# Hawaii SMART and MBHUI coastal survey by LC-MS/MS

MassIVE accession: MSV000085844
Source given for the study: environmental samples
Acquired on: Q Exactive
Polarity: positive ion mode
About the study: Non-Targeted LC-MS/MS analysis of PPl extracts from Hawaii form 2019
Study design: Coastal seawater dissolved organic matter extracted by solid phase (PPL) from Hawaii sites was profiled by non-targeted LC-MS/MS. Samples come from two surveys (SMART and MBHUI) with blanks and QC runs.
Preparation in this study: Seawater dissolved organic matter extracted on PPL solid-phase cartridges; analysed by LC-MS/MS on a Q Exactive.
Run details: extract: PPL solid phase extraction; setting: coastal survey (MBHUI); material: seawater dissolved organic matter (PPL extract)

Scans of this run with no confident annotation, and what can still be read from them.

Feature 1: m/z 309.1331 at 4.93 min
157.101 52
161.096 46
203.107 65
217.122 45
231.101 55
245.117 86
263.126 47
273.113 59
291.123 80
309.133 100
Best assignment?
Ion C16H21O6+, likely [M+H]+ of C16H20O6; structure open. Estimated probability 0.93.
Peaks: m/z 309.133 C16H21O6+ precursor; m/z 291.123 C16H19O5+; m/z 273.113 C16H17O4+; m/z 217.122 C14H17O2+; m/z 203.107 C13H15O2+; m/z 161.096 C11H13O+; m/z 157.101 C12H13+

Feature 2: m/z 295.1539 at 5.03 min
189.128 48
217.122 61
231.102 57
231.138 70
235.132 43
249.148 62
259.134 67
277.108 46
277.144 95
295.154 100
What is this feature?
Ion C16H23O5+, likely [M+H]+ of C16H22O5; structure open. Estimated probability 0.80.
Ranked candidates for C16H22O5 [M+H]+: CC1=C(C=O)OC2OC3(C)CCC4C(C)CCC1C24OO3 0.12; CC=C1C(=O)OC2OC3(C)CCC4C(C)CCC1C24OO3 0.03; other 0.85
Peaks: m/z 295.154 C16H23O5+ precursor; m/z 277.144 C16H21O4+; m/z 259.134 C16H19O3+; m/z 249.148 C15H21O3+; m/z 231.138 C15H19O2+; m/z 231.102 C14H15O3+; m/z 217.122 C14H17O2+; m/z 189.128 C13H17O+

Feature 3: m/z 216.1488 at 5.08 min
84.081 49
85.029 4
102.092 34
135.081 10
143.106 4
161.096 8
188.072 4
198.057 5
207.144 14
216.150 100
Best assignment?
By mass alone: 161.096 C11H13O+, 84.081 C5H10N+.

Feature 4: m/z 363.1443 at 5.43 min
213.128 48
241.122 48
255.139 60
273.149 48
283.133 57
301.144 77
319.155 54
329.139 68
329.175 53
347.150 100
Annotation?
The ion is C19H23O7+. Estimated probability 0.99.
Peaks: m/z 319.155 C18H23O5+; m/z 301.144 C18H21O4+; m/z 283.133 C18H19O3+; m/z 273.149 C17H21O3+; m/z 255.139 C17H19O2+; m/z 241.122 C16H17O2+; m/z 213.128 C15H17O+

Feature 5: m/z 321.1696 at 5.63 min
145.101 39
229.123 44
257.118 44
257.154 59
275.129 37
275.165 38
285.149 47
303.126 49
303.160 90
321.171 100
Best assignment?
Ion C18H25O5+, likely [M+H]+ of C18H24O5; structure open. Estimated probability 0.88.
Peaks: m/z 321.171 C18H25O5+ precursor; m/z 303.160 C18H23O4+; m/z 285.149 C18H21O3+; m/z 275.165 C17H23O3+; m/z 275.129 C16H19O4+; m/z 257.154 C17H21O2+; m/z 257.118 C16H17O3+; m/z 229.123 C15H17O2+

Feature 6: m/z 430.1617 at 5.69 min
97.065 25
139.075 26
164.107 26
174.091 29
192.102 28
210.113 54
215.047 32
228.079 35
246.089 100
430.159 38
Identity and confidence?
Likely calcium adduct ion: CaC17H30N2O8+. Estimated probability 0.54.

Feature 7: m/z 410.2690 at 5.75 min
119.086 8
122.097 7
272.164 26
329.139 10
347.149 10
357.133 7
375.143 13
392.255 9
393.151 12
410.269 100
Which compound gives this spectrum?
Best ion formula, uncertain: C26H36NO3+. Estimated probability 0.58.
Peaks: m/z 410.269 C26H36NO3+ precursor; m/z 272.164 C17H22NO2+; m/z 122.097 C8H12N+; m/z 119.086 C9H11+

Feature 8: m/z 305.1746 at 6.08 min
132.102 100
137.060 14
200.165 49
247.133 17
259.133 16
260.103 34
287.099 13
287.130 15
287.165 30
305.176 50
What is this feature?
Best ion formula, uncertain: C18H25O4+. Estimated probability 0.89.
Ranked candidates for C18H24O4 [M+H]+: C=C1C(=O)OC2C=C(C)C=CC3OC3(C)CC(OCCC)C12 0.07; C=C1C(=O)OC2C=C(C)C=CC3OC3(C)CC(OC(C)C)C12 0.05; CC1=CC2(C)C(C3C(C)=CC2(C)C(=O)C3(C)O)C(C)(O)C1=O 0.04; other 0.84
Peaks: m/z 305.176 C18H25O4+ precursor; m/z 287.165 C18H23O3+; m/z 259.133 C16H19O3+; m/z 247.133 C15H19O3+; m/z 137.060 C8H9O2+

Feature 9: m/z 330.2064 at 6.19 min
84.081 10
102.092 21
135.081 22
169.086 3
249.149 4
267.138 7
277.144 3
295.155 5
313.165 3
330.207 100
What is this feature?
Tentatively CN(C)CC(O)COc1ccc(C(C)(C)c2ccc(O)cc2)cc1 or a related isomer (C20H27NO3, [M+H]+). Estimated probability 0.50.
Ranked candidates for C20H27NO3 [M+H]+: CN(C)CC(O)COc1ccc(C(C)(C)c2ccc(O)cc2)cc1 0.35; CCNCC(O)COc1ccc(C(C)(C)c2ccc(O)cc2)cc1 (in silico) 0.07; other 0.58
Peaks: m/z 330.207 C20H28NO3+ precursor; m/z 267.138 C18H19O2+; m/z 249.149 C15H21O3+; m/z 169.086 C9H13O3+; m/z 135.081 C9H11O+; m/z 102.092 C5H12NO+; m/z 84.081 C5H10N+

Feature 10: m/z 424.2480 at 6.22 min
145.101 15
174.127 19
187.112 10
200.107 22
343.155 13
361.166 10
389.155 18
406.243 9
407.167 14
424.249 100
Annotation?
Best ion formula, uncertain: C26H34NO4+. Estimated probability 0.79.
Peaks: m/z 424.249 C26H34NO4+ precursor; m/z 200.107 C13H14NO+; m/z 187.112 C13H15O+; m/z 174.127 C12H16N+

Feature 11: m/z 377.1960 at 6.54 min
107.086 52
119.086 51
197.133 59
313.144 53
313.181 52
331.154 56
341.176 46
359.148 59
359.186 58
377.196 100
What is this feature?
Ion C21H29O6+, likely [M+H]+ of C21H28O6; structure open. Estimated probability 0.88.
Ranked candidates for C21H28O6 [M+H]+: picrasin B, COC1=C(C)C2CC(=O)OC3CC4C(C)CC(O)C(=O)C4(C)C(C1=O)C32C 0.11; other 0.89
Peaks: m/z 377.196 C21H29O6+ precursor; m/z 359.186 C21H27O5+; m/z 341.176 C21H25O4+; m/z 331.154 C19H23O5+; m/z 313.181 C20H25O3+; m/z 313.144 C19H21O4+; m/z 197.133 C15H17+; m/z 119.086 C9H11+; m/z 107.086 C8H11+

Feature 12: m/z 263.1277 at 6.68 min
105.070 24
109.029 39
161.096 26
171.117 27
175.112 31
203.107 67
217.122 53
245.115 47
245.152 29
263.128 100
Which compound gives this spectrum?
Ion C15H19O4+, likely [M+H]+ of C15H18O4; structure open. Estimated probability 0.85.
Peaks: m/z 263.128 C15H19O4+ precursor; m/z 217.122 C14H17O2+; m/z 203.107 C13H15O2+; m/z 175.112 C12H15O+; m/z 171.117 C13H15+; m/z 161.096 C11H13O+; m/z 109.029 C6H5O2+; m/z 105.070 C8H9+

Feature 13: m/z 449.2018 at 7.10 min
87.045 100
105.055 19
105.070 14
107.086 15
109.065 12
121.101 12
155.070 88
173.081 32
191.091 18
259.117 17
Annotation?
Tentatively CC(O)CC(=O)OC(C)CC(=O)OC(C)CC(=O)OC(C)CC(=O)OC(C)CC(=O)O or a related isomer (C20H32O11, [M+H]+). Estimated probability 0.51.
Ranked candidates for C20H32O11 [M+H]+: CC(O)CC(=O)OC(C)CC(=O)OC(C)CC(=O)OC(C)CC(=O)OC(C)CC(=O)O 0.31; other 0.69
Peaks: m/z 191.091 C8H15O5+; m/z 173.081 C8H13O4+; m/z 155.070 C8H11O3+; m/z 109.065 C7H9O+; m/z 107.086 C8H11+; m/z 105.070 C8H9+; m/z 105.055 C4H9O3+; m/z 87.045 C4H7O2+

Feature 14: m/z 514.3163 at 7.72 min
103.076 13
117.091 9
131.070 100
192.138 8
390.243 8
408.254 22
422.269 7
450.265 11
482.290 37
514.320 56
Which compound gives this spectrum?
Best ion formula, uncertain: C30H44NO6+. Estimated probability 0.86.
Peaks: m/z 514.320 C30H44NO6+ precursor; m/z 482.290 C29H40NO5+; m/z 450.265 C28H36NO4+; m/z 422.269 C27H36NO3+; m/z 408.254 C26H34NO3+; m/z 192.138 C12H18NO+; m/z 131.070 C6H11O3+; m/z 117.091 C6H13O2+; m/z 103.076 C5H11O2+

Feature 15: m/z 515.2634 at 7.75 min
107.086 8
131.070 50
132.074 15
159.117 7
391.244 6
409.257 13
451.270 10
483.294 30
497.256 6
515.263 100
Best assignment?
Best ion formula, uncertain: C29H39O8+. Estimated probability 0.60.
Peaks: m/z 515.263 C29H39O8+ precursor; m/z 497.256 C29H37O7+; m/z 159.117 C12H15+; m/z 131.070 C6H11O3+; m/z 107.086 C8H11+

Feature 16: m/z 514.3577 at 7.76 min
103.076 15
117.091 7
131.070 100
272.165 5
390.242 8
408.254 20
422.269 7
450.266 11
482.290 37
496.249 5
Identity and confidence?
Best ion formula, uncertain: C24H52NO10+. Estimated probability 0.65.
Peaks: m/z 272.165 C17H22NO2+; m/z 131.070 C6H11O3+; m/z 117.091 C6H13O2+; m/z 103.076 C5H11O2+

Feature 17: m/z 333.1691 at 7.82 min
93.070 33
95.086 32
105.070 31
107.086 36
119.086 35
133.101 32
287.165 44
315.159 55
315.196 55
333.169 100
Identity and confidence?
The ion is C19H25O5+. Estimated probability 1.00.
Peaks: m/z 333.169 C19H25O5+ precursor; m/z 315.159 C19H23O4+; m/z 287.165 C18H23O3+; m/z 119.086 C9H11+; m/z 107.086 C8H11+; m/z 105.070 C8H9+; m/z 95.086 C7H11+; m/z 93.070 C7H9+

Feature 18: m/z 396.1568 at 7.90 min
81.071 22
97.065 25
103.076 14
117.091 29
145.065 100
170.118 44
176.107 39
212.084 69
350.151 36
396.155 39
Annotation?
Precursor loses CH2O2 to 350.151. By mass alone: 170.118 C9H16NO2+, 117.091 C6H13O2+, 103.076 C5H11O2+, 97.065 C6H9O+, 81.071 C6H9+.

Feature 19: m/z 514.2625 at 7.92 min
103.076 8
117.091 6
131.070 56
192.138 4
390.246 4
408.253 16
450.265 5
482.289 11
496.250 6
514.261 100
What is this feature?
By mass alone: 131.070 C6H11O3+, 117.091 C6H13O2+, 103.076 C5H11O2+. Ranked ion formulas (unconfirmed): C29H40NO5S+, score 0.29.

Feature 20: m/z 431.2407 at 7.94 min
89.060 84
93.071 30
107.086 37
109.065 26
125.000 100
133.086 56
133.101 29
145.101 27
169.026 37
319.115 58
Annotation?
By mass alone: 109.065 C7H9O+, 107.086 C8H11+, 89.060 C4H9O2+. Ranked ion formulas (unconfirmed): C18H40O9P+, score 0.18.

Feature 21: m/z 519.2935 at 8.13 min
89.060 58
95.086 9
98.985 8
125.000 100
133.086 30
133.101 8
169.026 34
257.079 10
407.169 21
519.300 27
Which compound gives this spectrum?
By mass alone: 95.086 C7H11+, 89.060 C4H9O2+. Ranked ion formulas (unconfirmed): C27H44NaO8+, score 0.11.

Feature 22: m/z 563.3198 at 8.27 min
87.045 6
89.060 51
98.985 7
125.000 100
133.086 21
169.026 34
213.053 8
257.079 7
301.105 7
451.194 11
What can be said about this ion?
By mass alone: 89.060 C4H9O2+, 87.045 C4H7O2+. Ranked ion formulas (unconfirmed): C29H48NaO9+, score 0.12.

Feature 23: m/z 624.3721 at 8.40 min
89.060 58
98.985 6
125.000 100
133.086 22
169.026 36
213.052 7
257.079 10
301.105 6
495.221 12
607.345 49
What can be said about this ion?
By mass alone: 89.060 C4H9O2+. Ranked ion formulas (unconfirmed): C31H55NNaO10+, score 0.42.

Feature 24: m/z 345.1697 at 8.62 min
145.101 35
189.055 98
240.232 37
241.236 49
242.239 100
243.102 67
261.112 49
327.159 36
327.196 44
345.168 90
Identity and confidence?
The ion is C20H25O5+. Estimated probability 0.98.
Peaks: m/z 345.168 C20H25O5+ precursor; m/z 327.159 C20H23O4+; m/z 261.112 C15H17O4+; m/z 243.102 C15H15O3+; m/z 189.055 C11H9O3+

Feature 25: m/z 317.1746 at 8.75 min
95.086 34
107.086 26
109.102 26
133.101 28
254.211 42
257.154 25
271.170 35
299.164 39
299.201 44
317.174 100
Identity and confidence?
Ion C19H25O4+, likely [M+H]+ of C19H24O4; structure open. Estimated probability 0.70.
Peaks: m/z 317.174 C19H25O4+ precursor; m/z 299.164 C19H23O3+; m/z 271.170 C18H23O2+; m/z 257.154 C17H21O2+; m/z 109.102 C8H13+; m/z 107.086 C8H11+; m/z 95.086 C7H11+

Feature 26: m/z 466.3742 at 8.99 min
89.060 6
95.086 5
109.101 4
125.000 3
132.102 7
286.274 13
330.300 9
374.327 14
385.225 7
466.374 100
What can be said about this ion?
Ion C24H52NO7+, likely [M]+ of C24H52NO7; structure open. Estimated probability 0.77.
Peaks: m/z 466.374 C24H52NO7+ precursor; m/z 374.327 C21H44NO4+; m/z 330.300 C19H40NO3+; m/z 286.274 C17H36NO2+; m/z 132.102 C6H14NO2+; m/z 109.101 C8H13+; m/z 95.086 C7H11+

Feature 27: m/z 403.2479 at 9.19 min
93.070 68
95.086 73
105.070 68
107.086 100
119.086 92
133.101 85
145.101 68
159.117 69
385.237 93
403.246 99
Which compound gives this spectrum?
Ion C24H35O5+, likely [M+H]+ of C24H34O5; structure open. Estimated probability 0.80.
Peaks: m/z 403.246 C24H35O5+ precursor; m/z 159.117 C12H15+; m/z 119.086 C9H11+; m/z 107.086 C8H11+; m/z 105.070 C8H9+; m/z 95.086 C7H11+; m/z 93.070 C7H9+

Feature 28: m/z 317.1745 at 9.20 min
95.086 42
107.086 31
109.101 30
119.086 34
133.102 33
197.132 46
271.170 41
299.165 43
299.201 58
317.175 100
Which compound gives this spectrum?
The ion is C19H25O4+. Estimated probability 1.00.
Peaks: m/z 317.175 C19H25O4+ precursor; m/z 299.165 C19H23O3+; m/z 271.170 C18H23O2+; m/z 197.132 C15H17+; m/z 119.086 C9H11+; m/z 109.101 C8H13+; m/z 107.086 C8H11+; m/z 95.086 C7H11+

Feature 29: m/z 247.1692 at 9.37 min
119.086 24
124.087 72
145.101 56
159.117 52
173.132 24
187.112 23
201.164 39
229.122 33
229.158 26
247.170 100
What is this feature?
The ion is C16H23O2+. Estimated probability 1.00.
Peaks: m/z 247.170 C16H23O2+ precursor; m/z 201.164 C15H21+; m/z 187.112 C13H15O+; m/z 173.132 C13H17+; m/z 159.117 C12H15+; m/z 119.086 C9H11+

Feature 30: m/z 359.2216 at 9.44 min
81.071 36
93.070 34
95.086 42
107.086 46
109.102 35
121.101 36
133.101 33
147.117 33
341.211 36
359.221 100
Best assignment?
Best ion formula, uncertain: C20H32NaO4+. Estimated probability 0.70.
Peaks: m/z 359.221 C20H32NaO4+ precursor; m/z 147.117 C11H15+; m/z 109.102 C8H13+; m/z 107.086 C8H11+; m/z 95.086 C7H11+; m/z 93.070 C7H9+; m/z 81.071 C6H9+

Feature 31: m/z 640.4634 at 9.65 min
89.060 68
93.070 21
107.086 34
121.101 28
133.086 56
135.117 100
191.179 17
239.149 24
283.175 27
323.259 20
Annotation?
Best ion formula, uncertain: C32H66NO11+. The call may need more than this one scan. Estimated probability 0.79.
Peaks: m/z 323.259 C20H35O3+; m/z 283.175 C12H27O7+; m/z 239.149 C10H23O6+; m/z 191.179 C14H23+; m/z 135.117 C10H15+; m/z 107.086 C8H11+; m/z 93.070 C7H9+; m/z 89.060 C4H9O2+

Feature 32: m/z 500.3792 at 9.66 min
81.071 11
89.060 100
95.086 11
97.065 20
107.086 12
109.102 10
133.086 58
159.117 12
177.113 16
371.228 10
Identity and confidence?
Ion C24H54NO9+, likely [M+NH4]+ of C24H50O9; structure open. This scan alone may not settle the call. Estimated probability 0.79.
Ranked candidates for C24H50O9 [M+NH4]+: CCCCCCCCOCCOCCOCCOCCOCCOCCOCCOCCO 0.45; other 0.55
Peaks: m/z 371.228 C16H35O9+; m/z 177.113 C8H17O4+; m/z 159.117 C12H15+; m/z 109.102 C8H13+; m/z 107.086 C8H11+; m/z 97.065 C6H9O+; m/z 95.086 C7H11+; m/z 89.060 C4H9O2+; m/z 81.071 C6H9+

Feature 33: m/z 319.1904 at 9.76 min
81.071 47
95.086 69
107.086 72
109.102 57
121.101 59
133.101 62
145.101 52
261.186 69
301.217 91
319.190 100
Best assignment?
The ion is C19H27O4+. Estimated probability 1.00.
Peaks: m/z 319.190 C19H27O4+ precursor; m/z 261.186 C17H25O2+; m/z 109.102 C8H13+; m/z 107.086 C8H11+; m/z 95.086 C7H11+; m/z 81.071 C6H9+

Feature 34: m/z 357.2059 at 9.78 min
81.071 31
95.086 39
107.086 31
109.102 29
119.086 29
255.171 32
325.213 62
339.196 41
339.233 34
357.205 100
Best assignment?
The ion is C22H29O4+. Estimated probability 0.98.
Peaks: m/z 357.205 C22H29O4+ precursor; m/z 339.196 C22H27O3+; m/z 119.086 C9H11+; m/z 109.102 C8H13+; m/z 107.086 C8H11+; m/z 95.086 C7H11+; m/z 81.071 C6H9+
